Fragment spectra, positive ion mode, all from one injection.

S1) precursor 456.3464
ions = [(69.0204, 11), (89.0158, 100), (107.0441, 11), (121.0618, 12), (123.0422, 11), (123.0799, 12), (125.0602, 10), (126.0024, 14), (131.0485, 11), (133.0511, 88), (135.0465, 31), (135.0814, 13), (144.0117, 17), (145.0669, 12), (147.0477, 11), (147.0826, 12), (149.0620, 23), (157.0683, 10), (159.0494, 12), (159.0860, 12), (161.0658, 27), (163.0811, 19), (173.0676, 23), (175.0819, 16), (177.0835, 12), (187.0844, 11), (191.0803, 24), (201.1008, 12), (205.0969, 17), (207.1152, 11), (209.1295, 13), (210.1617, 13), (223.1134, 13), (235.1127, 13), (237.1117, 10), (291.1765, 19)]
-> Small ions: 125.0602 C7H9O2+. No formula scored well. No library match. Elutes at 3.3 min.

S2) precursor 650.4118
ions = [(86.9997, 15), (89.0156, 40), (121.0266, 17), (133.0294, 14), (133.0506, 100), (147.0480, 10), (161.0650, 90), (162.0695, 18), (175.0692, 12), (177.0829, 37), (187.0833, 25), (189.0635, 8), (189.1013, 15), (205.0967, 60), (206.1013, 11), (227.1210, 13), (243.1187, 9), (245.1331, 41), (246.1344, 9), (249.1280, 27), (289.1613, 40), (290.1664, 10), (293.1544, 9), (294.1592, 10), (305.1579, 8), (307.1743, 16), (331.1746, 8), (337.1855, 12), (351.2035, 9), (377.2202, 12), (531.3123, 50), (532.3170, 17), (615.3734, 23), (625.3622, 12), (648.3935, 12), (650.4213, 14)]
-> Precursor loses H2O + NH3 to 615.3734. No formula scored well. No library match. Elutes at 3.0 min.

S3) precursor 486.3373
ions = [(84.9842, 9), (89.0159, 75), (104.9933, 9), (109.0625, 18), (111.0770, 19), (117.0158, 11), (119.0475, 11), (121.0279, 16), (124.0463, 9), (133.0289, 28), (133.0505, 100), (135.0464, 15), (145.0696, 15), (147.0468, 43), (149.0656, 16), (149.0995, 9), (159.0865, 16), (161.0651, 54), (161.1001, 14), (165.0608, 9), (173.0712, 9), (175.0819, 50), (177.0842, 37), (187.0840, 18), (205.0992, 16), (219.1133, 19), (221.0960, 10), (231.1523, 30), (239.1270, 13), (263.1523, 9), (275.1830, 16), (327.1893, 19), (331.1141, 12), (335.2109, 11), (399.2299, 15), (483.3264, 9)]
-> Small ions: 121.0279 C7H5O2+. No formula scored well. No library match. Elutes at 3.5 min.

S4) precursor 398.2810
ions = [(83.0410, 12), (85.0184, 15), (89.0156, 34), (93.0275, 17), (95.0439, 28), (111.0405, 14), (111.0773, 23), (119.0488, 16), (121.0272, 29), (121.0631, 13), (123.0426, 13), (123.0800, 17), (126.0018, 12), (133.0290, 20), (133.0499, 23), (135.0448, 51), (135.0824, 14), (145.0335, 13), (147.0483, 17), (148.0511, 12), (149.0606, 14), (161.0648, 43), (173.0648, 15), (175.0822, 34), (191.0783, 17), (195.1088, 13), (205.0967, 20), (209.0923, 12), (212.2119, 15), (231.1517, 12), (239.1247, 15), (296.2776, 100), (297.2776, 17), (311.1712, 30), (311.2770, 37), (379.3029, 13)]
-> Small ions: 123.0800 C8H11O+, 119.0488 C8H7O+. No formula scored well. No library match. Elutes at 3.5 min.

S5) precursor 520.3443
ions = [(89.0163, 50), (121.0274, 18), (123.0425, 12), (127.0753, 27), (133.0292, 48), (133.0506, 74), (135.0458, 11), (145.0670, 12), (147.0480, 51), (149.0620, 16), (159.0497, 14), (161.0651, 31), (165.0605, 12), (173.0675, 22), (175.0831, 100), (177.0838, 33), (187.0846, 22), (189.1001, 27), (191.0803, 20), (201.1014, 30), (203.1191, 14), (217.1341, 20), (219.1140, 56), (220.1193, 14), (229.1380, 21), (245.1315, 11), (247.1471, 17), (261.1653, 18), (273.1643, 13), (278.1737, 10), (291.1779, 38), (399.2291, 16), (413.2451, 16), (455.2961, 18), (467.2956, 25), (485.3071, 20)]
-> Precursor loses H2O + NH3 to 485.3071. Small ions: 127.0753 C7H11O2+. No formula scored well. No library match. Elutes at 2.8 min.

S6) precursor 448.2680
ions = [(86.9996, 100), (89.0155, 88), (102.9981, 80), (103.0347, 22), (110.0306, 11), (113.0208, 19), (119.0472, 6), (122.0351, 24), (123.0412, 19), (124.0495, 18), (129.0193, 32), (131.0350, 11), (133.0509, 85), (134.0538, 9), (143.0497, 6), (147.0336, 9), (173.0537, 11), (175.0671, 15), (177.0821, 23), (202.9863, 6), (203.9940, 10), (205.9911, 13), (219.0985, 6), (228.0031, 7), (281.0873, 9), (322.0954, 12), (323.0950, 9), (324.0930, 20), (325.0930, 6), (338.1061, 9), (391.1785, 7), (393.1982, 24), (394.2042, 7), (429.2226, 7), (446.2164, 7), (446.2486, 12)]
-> Small ions: 122.0351 C5H4N3O+. No formula scored well. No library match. Elutes at 2.3 min.

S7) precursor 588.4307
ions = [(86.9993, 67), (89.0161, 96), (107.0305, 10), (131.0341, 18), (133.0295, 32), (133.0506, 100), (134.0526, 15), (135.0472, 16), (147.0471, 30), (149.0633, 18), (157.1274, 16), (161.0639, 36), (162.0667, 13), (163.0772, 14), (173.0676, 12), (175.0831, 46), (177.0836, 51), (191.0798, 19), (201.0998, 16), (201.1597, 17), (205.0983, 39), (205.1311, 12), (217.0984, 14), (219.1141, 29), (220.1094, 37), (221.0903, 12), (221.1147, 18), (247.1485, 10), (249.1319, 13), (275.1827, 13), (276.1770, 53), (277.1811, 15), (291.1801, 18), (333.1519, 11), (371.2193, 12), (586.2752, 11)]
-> Small ions: 131.0341 C5H7O4+. No formula scored well. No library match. Elutes at 3.3 min.

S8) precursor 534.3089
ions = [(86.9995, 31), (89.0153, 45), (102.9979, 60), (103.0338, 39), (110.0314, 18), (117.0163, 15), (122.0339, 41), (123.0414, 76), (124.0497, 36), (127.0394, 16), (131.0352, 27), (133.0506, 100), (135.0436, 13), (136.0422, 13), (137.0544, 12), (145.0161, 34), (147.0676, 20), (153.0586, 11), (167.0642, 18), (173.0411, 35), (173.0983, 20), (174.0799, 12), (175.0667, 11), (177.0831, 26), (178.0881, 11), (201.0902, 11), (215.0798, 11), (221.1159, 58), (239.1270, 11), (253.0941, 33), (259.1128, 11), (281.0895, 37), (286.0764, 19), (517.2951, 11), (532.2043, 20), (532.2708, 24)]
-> Small ions: 127.0394 C6H7O3+. No formula scored well. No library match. Elutes at 2.5 min.

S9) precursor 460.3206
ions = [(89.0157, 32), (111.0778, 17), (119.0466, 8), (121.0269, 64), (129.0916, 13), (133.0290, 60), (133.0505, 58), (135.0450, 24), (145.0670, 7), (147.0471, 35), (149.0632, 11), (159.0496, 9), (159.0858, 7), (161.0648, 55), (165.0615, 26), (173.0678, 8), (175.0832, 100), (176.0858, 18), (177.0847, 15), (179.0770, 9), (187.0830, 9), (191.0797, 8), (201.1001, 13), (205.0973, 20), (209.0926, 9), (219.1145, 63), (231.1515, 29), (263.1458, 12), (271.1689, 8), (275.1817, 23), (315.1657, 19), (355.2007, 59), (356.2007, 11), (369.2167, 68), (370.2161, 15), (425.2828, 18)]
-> Precursor loses H2O + NH3 to 425.2828. No formula scored well. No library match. Elutes at 3.0 min.

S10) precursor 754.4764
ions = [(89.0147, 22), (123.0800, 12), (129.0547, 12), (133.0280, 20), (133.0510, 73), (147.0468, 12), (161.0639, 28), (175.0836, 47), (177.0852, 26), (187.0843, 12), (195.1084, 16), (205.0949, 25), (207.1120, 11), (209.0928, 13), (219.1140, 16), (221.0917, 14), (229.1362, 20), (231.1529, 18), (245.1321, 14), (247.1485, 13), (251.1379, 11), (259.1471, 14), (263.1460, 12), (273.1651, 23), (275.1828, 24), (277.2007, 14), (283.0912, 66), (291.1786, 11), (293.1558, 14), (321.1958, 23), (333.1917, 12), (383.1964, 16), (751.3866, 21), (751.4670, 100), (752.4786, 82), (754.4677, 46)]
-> Small ions: 129.0547 C6H9O3+, 123.0800 C8H11O+. No formula scored well. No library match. Elutes at 3.6 min.

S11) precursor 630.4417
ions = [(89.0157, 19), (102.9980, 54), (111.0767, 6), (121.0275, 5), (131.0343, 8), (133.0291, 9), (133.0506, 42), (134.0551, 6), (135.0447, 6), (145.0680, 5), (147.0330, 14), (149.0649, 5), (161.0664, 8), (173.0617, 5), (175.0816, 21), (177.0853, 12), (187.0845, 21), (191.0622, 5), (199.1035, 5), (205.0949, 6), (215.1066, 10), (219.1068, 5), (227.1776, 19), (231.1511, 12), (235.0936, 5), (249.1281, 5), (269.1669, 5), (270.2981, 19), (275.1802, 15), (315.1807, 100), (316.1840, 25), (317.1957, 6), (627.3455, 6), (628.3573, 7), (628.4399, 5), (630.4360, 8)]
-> Small ions: 131.0343 C5H7O4+. No formula scored well. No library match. Elutes at 3.4 min.

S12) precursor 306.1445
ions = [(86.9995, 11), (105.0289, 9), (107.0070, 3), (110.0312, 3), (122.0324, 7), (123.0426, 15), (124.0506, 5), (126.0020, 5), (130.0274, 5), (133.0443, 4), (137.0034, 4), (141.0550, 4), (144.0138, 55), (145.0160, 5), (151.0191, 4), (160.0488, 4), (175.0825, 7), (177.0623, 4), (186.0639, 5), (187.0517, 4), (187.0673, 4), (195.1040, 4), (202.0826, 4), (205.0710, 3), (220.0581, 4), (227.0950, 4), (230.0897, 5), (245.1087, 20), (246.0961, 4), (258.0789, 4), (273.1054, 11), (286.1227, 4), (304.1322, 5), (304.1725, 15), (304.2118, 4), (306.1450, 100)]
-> Small ions: 141.0550 C7H9O3+, 124.0506 C5H6N3O+. No formula scored well. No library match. Elutes at 2.2 min.

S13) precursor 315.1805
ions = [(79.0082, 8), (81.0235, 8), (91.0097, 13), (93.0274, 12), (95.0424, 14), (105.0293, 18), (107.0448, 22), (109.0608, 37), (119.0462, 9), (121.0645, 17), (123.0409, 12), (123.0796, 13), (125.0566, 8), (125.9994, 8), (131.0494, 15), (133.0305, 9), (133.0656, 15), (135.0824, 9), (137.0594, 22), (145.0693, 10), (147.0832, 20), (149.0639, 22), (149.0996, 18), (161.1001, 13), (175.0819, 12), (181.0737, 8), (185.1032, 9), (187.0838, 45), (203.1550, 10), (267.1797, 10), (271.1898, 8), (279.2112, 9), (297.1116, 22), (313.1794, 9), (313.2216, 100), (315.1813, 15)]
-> Best ion formula, uncertain: C16H27O6+. The call may need more than this one scan. Some main peaks are unassigned, so the spectrum may be mixed. Elutes at 3.4 min.

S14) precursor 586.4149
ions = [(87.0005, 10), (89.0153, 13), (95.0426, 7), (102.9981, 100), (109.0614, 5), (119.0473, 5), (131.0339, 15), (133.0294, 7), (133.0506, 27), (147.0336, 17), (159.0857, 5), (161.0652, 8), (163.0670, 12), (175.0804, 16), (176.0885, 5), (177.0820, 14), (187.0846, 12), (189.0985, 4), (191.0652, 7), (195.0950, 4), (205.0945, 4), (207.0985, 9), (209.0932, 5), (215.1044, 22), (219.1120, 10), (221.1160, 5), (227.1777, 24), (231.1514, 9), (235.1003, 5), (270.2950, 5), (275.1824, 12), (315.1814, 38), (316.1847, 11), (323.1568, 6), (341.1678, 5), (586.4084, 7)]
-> Small ions: 131.0339 C5H7O4+. No formula scored well. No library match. Elutes at 3.4 min.

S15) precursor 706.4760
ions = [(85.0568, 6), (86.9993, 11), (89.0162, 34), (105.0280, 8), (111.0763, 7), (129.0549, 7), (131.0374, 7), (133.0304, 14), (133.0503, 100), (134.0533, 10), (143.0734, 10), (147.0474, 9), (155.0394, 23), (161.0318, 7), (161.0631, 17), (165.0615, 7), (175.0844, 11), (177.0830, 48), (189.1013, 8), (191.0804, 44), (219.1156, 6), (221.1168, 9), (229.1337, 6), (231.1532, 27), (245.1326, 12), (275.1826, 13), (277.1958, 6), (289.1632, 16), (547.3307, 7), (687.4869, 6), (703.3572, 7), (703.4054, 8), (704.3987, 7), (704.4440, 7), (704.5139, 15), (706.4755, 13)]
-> Small ions: 129.0549 C6H9O3+. No formula scored well. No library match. Elutes at 3.4 min.

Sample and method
Sample origin: Pseudo-nitzschia multistriata
Mass spectrometer: impact HD
Extract: methanol; C18 solid phase extraction
Material: culture supernatant (exometabolome)
Data set: Pseudo-nitzschia multistriata
